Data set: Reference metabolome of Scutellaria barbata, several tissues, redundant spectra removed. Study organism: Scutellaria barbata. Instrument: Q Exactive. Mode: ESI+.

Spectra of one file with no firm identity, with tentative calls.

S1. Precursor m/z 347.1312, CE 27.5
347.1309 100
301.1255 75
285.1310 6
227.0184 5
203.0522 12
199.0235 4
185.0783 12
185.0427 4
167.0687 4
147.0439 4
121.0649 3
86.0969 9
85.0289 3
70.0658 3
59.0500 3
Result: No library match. No formula scored well. Neutral losses: CH2O2 to 301.1255, C6H10O5 to 185.0783. Small ions: 86.0969 C5H12N+.

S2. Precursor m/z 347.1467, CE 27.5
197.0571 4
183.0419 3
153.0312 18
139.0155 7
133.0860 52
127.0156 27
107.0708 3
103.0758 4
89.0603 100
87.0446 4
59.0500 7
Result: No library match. Tentative formulas, best first: C12H28O9P+ 0.35; C17H24NaO6+ 0.11. Small ions: 133.0860 C6H13O3+, 89.0603 C4H9O2+.

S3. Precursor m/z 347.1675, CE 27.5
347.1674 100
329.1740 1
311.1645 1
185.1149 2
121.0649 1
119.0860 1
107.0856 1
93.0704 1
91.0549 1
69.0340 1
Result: Ion formula probably C14H28NaO8+.
Annotated peaks: 347.1674: C14H28NaO8+ (precursor) | 185.1149: C8H18NaO3+ | 121.0649: C8H9O+ | 119.0860: C9H11+ | 107.0856: C8H11+ | 93.0704: C7H9+ | 91.0549: C7H7+ | 69.0340: C4H5O+

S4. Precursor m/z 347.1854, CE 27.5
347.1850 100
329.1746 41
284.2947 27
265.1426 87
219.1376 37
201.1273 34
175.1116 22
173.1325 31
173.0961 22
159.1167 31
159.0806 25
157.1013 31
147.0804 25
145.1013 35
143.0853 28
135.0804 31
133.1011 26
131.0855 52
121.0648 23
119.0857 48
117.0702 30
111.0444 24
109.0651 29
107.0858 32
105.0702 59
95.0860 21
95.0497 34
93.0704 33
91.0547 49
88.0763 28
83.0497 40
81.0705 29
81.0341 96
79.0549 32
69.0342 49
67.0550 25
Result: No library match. No formula scored well. Neutral losses: H2O to 329.1746, C6H10O4 to 201.1273. Small ions: 173.1325 C13H17+, 159.1167 C12H15+, 157.1013 C12H13+, 145.1013 C11H13+, 143.0853 C11H11+, 135.0804 C9H11O+, 133.1011 C10H13+, 131.0855 C10H11+, 121.0648 C8H9O+, 119.0857 C9H11+, 117.0702 C9H9+, 111.0444 C6H7O2+, 109.0651 C7H9O+, 107.0858 C8H11+, 105.0702 C8H9+, 95.0860 C7H11+, 95.0497 C6H7O+, 93.0704 C7H9+, 91.0547 C7H7+, 88.0763 C4H10NO+, 83.0497 C5H7O+, 81.0705 C6H9+, 81.0341 C5H5O+, 79.0549 C6H7+.

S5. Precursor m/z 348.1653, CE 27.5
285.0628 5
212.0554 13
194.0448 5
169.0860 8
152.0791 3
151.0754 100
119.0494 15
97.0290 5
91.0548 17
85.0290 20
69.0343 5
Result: Likely COc1cc(CCO)ccc1OC1OC(CO)C(O)C(O)C1O or a close isomer (C15H22O8, [M+NH4]+).
Candidates for C15H22O8 [M+NH4]+, with the chance of each: COc1cc(CCO)ccc1OC1OC(CO)C(O)C(O)C1O 11% | COc1cc(CCOC2OC(CO)C(O)C(O)C2O)ccc1O 8% | COc1ccc(CCO)cc1OC1OC(CO)C(O)C(O)C1O (in silico) 3% | other 78%
Annotated peaks: 169.0860: C9H13O3+ | 151.0754: C9H11O2+ | 119.0494: C8H7O+ | 97.0290: C5H5O2+ | 91.0548: C7H7+ | 85.0290: C4H5O2+ | 69.0343: C4H5O+

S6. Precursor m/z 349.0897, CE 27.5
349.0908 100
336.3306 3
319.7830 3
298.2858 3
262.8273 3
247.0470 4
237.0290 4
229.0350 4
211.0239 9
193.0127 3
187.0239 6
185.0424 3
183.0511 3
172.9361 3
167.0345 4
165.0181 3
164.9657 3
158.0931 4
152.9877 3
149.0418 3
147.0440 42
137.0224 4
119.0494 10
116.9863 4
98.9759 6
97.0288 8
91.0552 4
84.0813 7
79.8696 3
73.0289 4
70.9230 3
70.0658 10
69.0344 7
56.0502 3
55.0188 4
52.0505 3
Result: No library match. No formula scored well. Small ions: 97.0288 C5H5O2+, 84.0813 C5H10N+, 73.0289 C3H5O2+.

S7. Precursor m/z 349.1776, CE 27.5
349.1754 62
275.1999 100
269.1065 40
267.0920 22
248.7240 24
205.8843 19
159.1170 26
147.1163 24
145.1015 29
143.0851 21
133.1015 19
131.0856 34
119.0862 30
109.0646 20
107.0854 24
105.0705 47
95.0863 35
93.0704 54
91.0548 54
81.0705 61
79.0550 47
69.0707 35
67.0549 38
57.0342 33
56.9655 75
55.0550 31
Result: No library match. No formula scored well. Small ions: 159.1170 C12H15+, 145.1015 C11H13+, 133.1015 C10H13+, 131.0856 C10H11+, 119.0862 C9H11+, 109.0646 C7H9O+, 107.0854 C8H11+, 105.0705 C8H9+, 93.0704 C7H9+, 91.0548 C7H7+, 81.0705 C6H9+.

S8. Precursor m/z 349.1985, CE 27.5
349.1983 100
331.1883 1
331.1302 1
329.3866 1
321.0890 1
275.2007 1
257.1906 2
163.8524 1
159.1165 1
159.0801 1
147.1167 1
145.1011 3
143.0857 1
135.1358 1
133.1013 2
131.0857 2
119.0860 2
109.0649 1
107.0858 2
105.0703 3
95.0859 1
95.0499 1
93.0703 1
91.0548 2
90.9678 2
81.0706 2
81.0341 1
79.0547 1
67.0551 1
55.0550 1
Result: Ion formula probably C18H30NaO5+.
Annotated peaks: 349.1983: C18H30NaO5+ (precursor) | 331.1883: C18H28NaO4+ | 275.2007: C18H27O2+ | 257.1906: C18H25O+ | 159.1165: C12H15+ | 159.0801: C11H11O+ | 147.1167: C11H15+ | 145.1011: C11H13+ | 143.0857: C11H11+ | 133.1013: C10H13+ | 131.0857: C10H11+ | 119.0860: C9H11+ | 109.0649: C7H9O+ | 107.0858: C8H11+ | 105.0703: C8H9+ | 95.0859: C7H11+ | 95.0499: C6H7O+ | 93.0703: C7H9+ | 91.0548: C7H7+ | 81.0706: C6H9+ | 81.0341: C5H5O+ | 79.0547: C6H7+ | 67.0551: C5H7+ | 55.0550: C4H7+

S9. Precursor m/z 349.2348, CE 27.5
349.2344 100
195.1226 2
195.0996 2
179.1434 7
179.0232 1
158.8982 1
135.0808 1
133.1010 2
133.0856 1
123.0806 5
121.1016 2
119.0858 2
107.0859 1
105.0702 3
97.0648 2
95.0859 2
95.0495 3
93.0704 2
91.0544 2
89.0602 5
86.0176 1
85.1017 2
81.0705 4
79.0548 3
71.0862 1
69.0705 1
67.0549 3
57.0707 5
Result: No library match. No formula scored well. Small ions: 135.0808 C9H11O+, 133.1010 C10H13+, 123.0806 C8H11O+, 121.1016 C9H13+, 119.0858 C9H11+, 107.0859 C8H11+, 105.0702 C8H9+, 97.0648 C6H9O+, 95.0859 C7H11+, 95.0495 C6H7O+, 93.0704 C7H9+, 91.0544 C7H7+, 89.0602 C4H9O2+, 85.1017 C6H13+, 81.0705 C6H9+, 79.0548 C6H7+, 69.0705 C5H9+.

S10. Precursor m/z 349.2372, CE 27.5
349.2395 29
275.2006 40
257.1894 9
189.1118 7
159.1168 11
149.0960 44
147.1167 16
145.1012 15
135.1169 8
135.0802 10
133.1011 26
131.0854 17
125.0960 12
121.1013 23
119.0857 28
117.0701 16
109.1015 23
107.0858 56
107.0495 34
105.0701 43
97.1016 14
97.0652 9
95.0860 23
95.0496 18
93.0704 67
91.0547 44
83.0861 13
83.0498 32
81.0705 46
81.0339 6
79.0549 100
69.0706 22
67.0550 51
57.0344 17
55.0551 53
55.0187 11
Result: A weak lead: MG 18:4;O, C21H34O5, [M+H-H2O]+.
Annotated peaks: 349.2395: C21H33O4+ (precursor) | 275.2006: C18H27O2+ | 257.1894: C18H25O+ | 189.1118: C9H17O4+ | 159.1168: C12H15+ | 149.0960: C10H13O+ | 147.1167: C11H15+ | 145.1012: C11H13+ | 135.1169: C10H15+ | 135.0802: C9H11O+ | 133.1011: C10H13+ | 131.0854: C10H11+ | 125.0960: C8H13O+ | 121.1013: C9H13+ | 119.0857: C9H11+ | 117.0701: C9H9+ | 109.1015: C8H13+ | 107.0858: C8H11+ | 107.0495: C7H7O+ | 105.0701: C8H9+ | 97.1016: C7H13+ | 97.0652: C6H9O+ | 95.0860: C7H11+ | 95.0496: C6H7O+ | 93.0704: C7H9+ | 91.0547: C7H7+ | 83.0861: C6H11+ | 83.0498: C5H7O+ | 81.0705: C6H9+ | 81.0339: C5H5O+ | 79.0549: C6H7+ | 69.0706: C5H9+ | 67.0550: C5H7+ | 57.0344: C3H5O+ | 55.0551: C4H7+ | 55.0187: C3H3O+

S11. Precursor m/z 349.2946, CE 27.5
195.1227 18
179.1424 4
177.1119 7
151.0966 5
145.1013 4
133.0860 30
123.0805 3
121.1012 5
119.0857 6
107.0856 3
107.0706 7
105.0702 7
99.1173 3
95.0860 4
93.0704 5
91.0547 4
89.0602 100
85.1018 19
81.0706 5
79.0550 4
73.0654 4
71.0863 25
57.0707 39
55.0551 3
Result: [M+H]+ of C19H40O5; a weak lead is 2-[2-[2-(2-undecoxyethoxy)ethoxy]ethoxy]ethanol, CCCCCCCCCCCOCCOCCOCCOCCO or something close to it.
Candidates for C19H40O5 [M+H]+, with the chance of each: 2-[2-[2-(2-undecoxyethoxy)ethoxy]ethoxy]ethanol, CCCCCCCCCCCOCCOCCOCCOCCO 70% | other 30%
Annotated peaks: 195.1227: C8H19O5+ | 151.0966: C6H15O4+ | 121.1012: C9H13+ | 119.0857: C9H11+ | 107.0706: C4H11O3+ | 105.0702: C8H9+ | 93.0704: C7H9+ | 91.0547: C7H7+ | 85.1018: C6H13+ | 81.0706: C6H9+ | 71.0863: C5H11+ | 57.0707: C4H9+

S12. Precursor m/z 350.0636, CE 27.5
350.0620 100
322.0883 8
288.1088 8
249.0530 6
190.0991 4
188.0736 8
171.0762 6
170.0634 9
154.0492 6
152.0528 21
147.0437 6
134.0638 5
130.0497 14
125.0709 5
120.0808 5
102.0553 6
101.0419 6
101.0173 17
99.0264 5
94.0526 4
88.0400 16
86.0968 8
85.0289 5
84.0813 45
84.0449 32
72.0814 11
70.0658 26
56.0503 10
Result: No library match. No formula scored well. Small ions: 171.0762 C7H11N2O3+, 130.0497 C5H8NO3+, 125.0709 C6H9N2O+, 120.0808 C8H10N+, 102.0553 C4H8NO2+, 88.0400 C3H6NO2+, 86.0968 C5H12N+, 85.0289 C4H5O2+, 84.0813 C5H10N+, 84.0449 C4H6NO+, 72.0814 C4H10N+.

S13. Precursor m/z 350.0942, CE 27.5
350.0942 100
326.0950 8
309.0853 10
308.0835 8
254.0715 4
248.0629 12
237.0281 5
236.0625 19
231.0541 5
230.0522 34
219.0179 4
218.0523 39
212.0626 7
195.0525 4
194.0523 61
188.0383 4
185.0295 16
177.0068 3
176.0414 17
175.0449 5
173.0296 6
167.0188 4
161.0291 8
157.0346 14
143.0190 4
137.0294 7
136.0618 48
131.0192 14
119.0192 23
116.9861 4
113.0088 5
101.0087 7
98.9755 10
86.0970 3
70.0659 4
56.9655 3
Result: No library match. Tentative formulas, best first: C10H16N5O9+ 0.33. Neutral losses: C2H2O to 308.0835, C5H8O4 to 218.0523. Small ions: 136.0618 C5H6N5+.

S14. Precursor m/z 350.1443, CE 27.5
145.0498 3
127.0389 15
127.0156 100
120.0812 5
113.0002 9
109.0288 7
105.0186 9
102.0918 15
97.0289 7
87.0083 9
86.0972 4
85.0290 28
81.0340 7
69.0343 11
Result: Ion formula probably C14H24NO9+. Some main peaks are unassigned, so the spectrum may be mixed.

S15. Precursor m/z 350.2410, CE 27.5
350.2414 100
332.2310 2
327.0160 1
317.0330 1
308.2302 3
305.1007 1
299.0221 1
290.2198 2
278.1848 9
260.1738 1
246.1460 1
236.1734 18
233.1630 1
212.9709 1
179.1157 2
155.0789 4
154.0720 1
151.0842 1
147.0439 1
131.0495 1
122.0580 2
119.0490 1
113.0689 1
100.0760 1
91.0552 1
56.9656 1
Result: Ion formula probably C17H33N3NaO3+.
Annotated peaks: 350.2414: C17H33N3NaO3+ (precursor) | 332.2310: C17H31N3NaO2+ | 308.2302: C15H31N3NaO2+ | 290.2198: C15H29N3NaO+ | 278.1848: C13H25N3NaO2+ | 260.1738: C13H23N3NaO+ | 236.1734: C11H23N3NaO+ | 233.1630: C12H22N2NaO+ | 179.1157: C8H16N2NaO+ | 155.0789: C5H12N2NaO2+ | 122.0580: C5H9NNaO+ | 113.0689: C3H10N2NaO+ | 100.0760: C5H10NO+

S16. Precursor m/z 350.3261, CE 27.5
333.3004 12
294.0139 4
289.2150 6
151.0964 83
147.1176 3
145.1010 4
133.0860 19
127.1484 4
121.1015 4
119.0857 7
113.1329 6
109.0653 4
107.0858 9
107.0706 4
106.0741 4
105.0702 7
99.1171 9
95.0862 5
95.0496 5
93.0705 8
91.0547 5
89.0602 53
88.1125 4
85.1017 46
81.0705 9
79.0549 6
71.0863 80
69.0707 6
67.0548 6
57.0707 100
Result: [M+NH4]+ of C19H40O4; a weak lead is 2-[2-(2-tridecoxyethoxy)ethoxy]ethanol, CCCCCCCCCCCCCOCCOCCOCCO or something close to it.
Candidates for C19H40O4 [M+NH4]+, with the chance of each: 2-[2-(2-tridecoxyethoxy)ethoxy]ethanol, CCCCCCCCCCCCCOCCOCCOCCO 56% | 2-[2-[2-(11-methyldodecoxy)ethoxy]ethoxy]ethanol, CC(C)CCCCCCCCCCOCCOCCOCCO 7% | other 37%
Annotated peaks: 333.3004: C19H41O4+ | 151.0964: C6H15O4+ | 127.1484: C9H19+ | 119.0857: C9H11+ | 113.1329: C8H17+ | 107.0858: C8H11+ | 105.0702: C8H9+ | 99.1171: C7H15+ | 95.0862: C7H11+ | 95.0496: C6H7O+ | 93.0705: C7H9+ | 91.0547: C7H7+ | 85.1017: C6H13+ | 81.0705: C6H9+ | 79.0549: C6H7+ | 71.0863: C5H11+ | 69.0707: C5H9+ | 67.0548: C5H7+ | 57.0707: C4H9+
